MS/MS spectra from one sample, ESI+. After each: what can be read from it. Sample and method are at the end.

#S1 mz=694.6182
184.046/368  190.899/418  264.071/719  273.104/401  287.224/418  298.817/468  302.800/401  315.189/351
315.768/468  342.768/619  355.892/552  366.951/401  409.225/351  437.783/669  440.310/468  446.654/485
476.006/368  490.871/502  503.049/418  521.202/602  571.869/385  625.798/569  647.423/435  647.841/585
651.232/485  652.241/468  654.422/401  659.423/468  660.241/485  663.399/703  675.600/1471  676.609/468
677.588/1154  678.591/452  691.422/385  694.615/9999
Losses from the precursor: NH3 to 677.588, H2O to 676.609. Retention time: 6.1 min.

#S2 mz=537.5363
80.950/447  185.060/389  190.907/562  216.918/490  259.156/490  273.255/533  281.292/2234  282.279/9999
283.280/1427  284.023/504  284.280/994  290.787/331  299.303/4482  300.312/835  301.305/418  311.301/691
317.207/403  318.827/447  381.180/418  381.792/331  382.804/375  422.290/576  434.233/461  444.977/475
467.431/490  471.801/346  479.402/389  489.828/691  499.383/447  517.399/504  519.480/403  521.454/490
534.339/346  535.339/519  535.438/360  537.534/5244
[M+H]+ of C34H68N2O2; a weak lead is N-[2-(hexadecanoylamino)ethyl]hexadecanamide, CCCCCCCCCCCCCCCC(=O)NCCNC(=O)CCCCCCCCCCCCCCC or something close to it. Class: Fatty Acyls. Retention time: 6.0 min.
Peak formulas, by exact mass: 537.534 = precursor | 299.303 = C18H39N2O+ | 282.279 = C18H36NO+ | 281.292 = C18H37N2+
Structure candidates for C34H68N2O2 [M+H]+, most likely first: N-[2-(hexadecanoylamino)ethyl]hexadecanamide, CCCCCCCCCCCCCCCC(=O)NCCNC(=O)CCCCCCCCCCCCCCC: 0.61 | not listed: 0.39

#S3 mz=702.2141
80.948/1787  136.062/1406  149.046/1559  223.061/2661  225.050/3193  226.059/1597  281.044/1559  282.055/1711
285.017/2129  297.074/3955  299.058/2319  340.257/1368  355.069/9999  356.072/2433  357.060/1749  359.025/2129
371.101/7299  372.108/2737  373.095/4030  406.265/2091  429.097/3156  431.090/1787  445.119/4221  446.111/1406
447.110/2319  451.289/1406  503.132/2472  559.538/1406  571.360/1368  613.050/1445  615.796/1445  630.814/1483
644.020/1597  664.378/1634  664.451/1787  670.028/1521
Reads as siloxane background ion. A better scan would help confirm this. Retention time: 6.1 min.

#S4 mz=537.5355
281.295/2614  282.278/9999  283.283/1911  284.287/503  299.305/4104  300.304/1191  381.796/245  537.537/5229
[M+H]+ of C34H68N2O2; a weak lead is N-[2-(hexadecanoylamino)ethyl]hexadecanamide, CCCCCCCCCCCCCCCC(=O)NCCNC(=O)CCCCCCCCCCCCCCC or something close to it. Class: Fatty Acyls. Retention time: 6.1 min.
Peak formulas, by exact mass: 537.537 = precursor | 299.305 = C18H39N2O+ | 282.278 = C18H36NO+ | 281.295 = C18H37N2+
Structure candidates for C34H68N2O2 [M+H]+, most likely first: N-[2-(hexadecanoylamino)ethyl]hexadecanamide, CCCCCCCCCCCCCCCC(=O)NCCNC(=O)CCCCCCCCCCCCCCC: 0.67 | not listed: 0.33

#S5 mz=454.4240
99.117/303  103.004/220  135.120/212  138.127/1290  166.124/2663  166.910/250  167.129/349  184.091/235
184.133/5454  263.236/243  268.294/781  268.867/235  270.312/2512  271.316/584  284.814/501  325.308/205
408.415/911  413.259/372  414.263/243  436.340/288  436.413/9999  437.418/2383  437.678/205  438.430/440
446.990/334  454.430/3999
[M+H]+ of C28H55NO3; a weak lead is 10-(octadecylamino)-10-oxodecanoic acid, CCCCCCCCCCCCCCCCCCNC(=O)CCCCCCCCC(=O)O or something close to it. Class: Fatty Acyls. Retention time: 5.9 min.
Peak formulas, by exact mass: 454.430 = precursor | 436.413 = C28H54NO2+ (H2O lost) | 408.415 = C27H54NO+ (CH2O2 lost) | 184.133 = C10H18NO2+ | 166.124 = C10H16NO+ | 138.127 = C9H16N+
Structure candidates for C28H55NO3 [M+H]+, most likely first: 10-(octadecylamino)-10-oxodecanoic acid, CCCCCCCCCCCCCCCCCCNC(=O)CCCCCCCCC(=O)O: 0.65 | not listed: 0.35

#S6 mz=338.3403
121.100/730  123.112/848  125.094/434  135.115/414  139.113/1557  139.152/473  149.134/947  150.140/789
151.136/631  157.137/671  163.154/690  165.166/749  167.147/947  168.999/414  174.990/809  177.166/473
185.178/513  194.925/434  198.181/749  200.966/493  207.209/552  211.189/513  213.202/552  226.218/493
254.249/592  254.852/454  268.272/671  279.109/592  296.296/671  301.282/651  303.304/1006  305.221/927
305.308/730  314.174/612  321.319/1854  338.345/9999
The ion is C22H44NO+. A better scan would help confirm this. Retention time: 5.9 min.

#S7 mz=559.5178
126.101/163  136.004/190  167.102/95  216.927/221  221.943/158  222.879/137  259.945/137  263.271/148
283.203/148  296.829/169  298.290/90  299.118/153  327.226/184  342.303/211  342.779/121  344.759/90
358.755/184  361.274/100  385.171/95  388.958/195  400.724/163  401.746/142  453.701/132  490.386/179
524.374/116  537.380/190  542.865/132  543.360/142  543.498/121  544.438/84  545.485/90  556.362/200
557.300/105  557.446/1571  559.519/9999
Tentative composition C34H68N2NaO2+. Another ion of the same compound would help confirm this. Retention time: 6.1 min.

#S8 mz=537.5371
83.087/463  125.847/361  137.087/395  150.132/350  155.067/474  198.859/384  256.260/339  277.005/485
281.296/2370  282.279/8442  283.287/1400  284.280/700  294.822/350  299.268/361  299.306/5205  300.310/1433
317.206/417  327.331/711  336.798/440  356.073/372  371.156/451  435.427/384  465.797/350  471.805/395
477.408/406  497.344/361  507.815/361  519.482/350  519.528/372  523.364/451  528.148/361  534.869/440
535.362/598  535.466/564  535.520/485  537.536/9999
Tentative composition C34H69N2O2+. Class: Fatty Acyls. Retention time: 6.0 min.
Peak formulas, by exact mass: 537.536 = precursor | 519.528 = C34H67N2O+ (H2O lost) | 435.427 = C28H55N2O+ | 299.306 = C18H39N2O+ | 299.268 = C17H35N2O2+ | 282.279 = C18H36NO+ | 281.296 = C18H37N2+ | 256.260 = C16H34NO+ | 83.087 = C6H11+
Structure candidates for C34H68N2O2 [M+H]+, most likely first: N-[2-(hexadecanoylamino)ethyl]hexadecanamide, CCCCCCCCCCCCCCCC(=O)NCCNC(=O)CCCCCCCCCCCCCCC: 0.22 | 2-hexyl-N-[2-(2-hexyldecanoylamino)ethyl]decanamide, CCCCCCCCC(CCCCCC)C(=O)NCCNC(=O)C(CCCCCC)CCCCCCCC: 0.06 | not listed: 0.72

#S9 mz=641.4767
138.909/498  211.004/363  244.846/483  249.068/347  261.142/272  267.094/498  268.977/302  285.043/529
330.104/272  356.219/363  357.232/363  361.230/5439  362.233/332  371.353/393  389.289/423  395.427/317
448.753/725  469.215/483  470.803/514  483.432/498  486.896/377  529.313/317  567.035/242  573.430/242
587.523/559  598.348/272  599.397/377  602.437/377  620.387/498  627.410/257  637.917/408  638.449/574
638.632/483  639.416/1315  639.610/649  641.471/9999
Tentative composition C40H65O6+. A better scan would help confirm this. Retention time: 6.0 min.

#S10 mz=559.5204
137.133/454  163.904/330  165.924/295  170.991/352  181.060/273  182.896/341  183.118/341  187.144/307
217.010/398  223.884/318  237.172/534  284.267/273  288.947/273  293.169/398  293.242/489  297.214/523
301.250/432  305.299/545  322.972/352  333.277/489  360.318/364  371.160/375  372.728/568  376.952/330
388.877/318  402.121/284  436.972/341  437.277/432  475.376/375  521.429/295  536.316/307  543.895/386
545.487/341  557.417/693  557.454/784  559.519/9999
The ion is C34H68N2NaO2+. Another ion of the same compound would help confirm this. Retention time: 6.0 min.

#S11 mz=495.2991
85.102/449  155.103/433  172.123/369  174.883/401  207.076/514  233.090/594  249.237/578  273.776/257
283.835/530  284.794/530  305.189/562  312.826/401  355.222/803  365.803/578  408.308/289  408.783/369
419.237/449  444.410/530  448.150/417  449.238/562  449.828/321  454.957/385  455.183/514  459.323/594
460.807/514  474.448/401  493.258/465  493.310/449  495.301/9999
The ion is C29H45NaO3P+. Another ion of the same compound would help confirm this. Retention time: 5.9 min.

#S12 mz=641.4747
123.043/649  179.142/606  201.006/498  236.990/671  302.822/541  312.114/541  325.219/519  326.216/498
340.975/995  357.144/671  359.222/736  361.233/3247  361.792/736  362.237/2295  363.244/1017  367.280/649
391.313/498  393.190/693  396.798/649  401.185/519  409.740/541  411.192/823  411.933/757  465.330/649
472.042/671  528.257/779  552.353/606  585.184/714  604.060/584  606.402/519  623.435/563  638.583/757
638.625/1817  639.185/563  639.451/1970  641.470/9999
Tentative composition C40H65O6+. A better scan would help confirm this. Retention time: 6.0 min.

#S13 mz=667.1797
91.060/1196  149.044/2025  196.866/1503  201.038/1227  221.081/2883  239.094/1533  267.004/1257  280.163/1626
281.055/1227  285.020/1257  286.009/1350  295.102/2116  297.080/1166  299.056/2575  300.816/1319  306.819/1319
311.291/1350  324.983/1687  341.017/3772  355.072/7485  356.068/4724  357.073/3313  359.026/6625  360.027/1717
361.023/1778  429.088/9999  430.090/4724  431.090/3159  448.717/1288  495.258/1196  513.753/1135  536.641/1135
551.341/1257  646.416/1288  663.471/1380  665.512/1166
Reads as siloxane background ion. Retention time: 6.1 min.

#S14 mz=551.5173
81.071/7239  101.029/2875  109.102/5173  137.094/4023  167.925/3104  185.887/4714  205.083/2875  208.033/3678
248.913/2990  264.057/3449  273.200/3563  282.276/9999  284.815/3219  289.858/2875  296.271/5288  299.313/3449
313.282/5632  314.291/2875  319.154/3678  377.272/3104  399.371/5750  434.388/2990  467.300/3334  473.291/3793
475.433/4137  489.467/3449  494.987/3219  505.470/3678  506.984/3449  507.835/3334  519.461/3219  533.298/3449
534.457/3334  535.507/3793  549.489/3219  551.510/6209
Formula candidates: C34H67N2O3+ (59% of fragment height). Small ions: 109.102 C8H13+, 81.071 C6H9+. Retention time: 6.1 min.

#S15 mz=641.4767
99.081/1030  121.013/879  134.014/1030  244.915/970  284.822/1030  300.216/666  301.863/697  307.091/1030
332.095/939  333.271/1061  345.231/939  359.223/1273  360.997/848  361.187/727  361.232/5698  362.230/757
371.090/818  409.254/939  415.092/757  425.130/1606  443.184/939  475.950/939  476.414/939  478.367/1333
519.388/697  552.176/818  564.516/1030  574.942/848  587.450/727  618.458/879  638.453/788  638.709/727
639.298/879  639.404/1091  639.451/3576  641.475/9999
Tentative composition C40H65O6+. A better scan would help confirm this. Retention time: 6.0 min.

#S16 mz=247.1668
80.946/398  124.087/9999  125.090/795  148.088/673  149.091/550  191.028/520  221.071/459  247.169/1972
Tentative composition C12H19N6+. Retention time: 6.1 min.
Peak formulas, by exact mass: 148.088 = C8H10N3+ (C4H9N3 lost) | 124.087 = C6H10N3+

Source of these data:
Organism or sample type: Homo sapiens
Instrument: maXis
Study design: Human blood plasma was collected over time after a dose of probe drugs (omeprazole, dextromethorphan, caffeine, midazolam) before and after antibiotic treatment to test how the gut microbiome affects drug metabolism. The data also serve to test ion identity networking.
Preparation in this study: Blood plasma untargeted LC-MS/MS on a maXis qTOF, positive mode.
Material: blood plasma
Time: 360 min after dosing
Clinical group: before antibiotics
Method: LC-MS/MS positive mode maXis
Treatment: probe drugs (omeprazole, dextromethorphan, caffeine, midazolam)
Dataset: INN - Drug Metabolism Blood
MassIVE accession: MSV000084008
